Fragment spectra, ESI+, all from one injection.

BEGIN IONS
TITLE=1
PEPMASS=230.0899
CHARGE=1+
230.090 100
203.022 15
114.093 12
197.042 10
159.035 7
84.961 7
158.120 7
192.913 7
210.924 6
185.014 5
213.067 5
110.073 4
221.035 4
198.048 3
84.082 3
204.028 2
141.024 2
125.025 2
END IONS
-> The ion is C10H13N3NaO2+. Another ion of the same compound would help confirm this. Retention time: 1.4 min.

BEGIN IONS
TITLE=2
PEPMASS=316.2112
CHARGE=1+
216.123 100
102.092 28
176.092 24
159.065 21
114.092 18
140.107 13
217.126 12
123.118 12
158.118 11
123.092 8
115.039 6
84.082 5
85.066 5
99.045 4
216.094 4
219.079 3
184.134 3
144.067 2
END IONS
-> Ranked ion formulas (unconfirmed): C16H30NO5+ (score 0.56, explains 82%). Top candidate: [M+H]+ of C16H29NO5. Under C16H30NO5+: fragments: 216.123 C10H18NO4+, 176.092 C7H14NO4+, 159.065 C7H11O4+, 158.118 C8H16NO2+, 140.107 C8H14NO+, 123.118 C9H15+, 115.039 C5H7O3+, 114.092 C6H12NO+, 102.092 C5H12NO+, 85.066 C5H9O+, 84.082 C5H10N+. Retention time: 1.4 min.

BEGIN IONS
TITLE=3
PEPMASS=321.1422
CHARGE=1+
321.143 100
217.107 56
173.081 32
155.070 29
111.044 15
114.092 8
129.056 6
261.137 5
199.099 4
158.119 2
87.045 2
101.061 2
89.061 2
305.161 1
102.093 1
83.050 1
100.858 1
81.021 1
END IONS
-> Ranked ion formulas (unconfirmed): C16H21N2O5+ (score 0.10, explains 95%). Retention time: 1.4 min.

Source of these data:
Organism: Homo sapiens
MS platform: Q Exactive
Preparation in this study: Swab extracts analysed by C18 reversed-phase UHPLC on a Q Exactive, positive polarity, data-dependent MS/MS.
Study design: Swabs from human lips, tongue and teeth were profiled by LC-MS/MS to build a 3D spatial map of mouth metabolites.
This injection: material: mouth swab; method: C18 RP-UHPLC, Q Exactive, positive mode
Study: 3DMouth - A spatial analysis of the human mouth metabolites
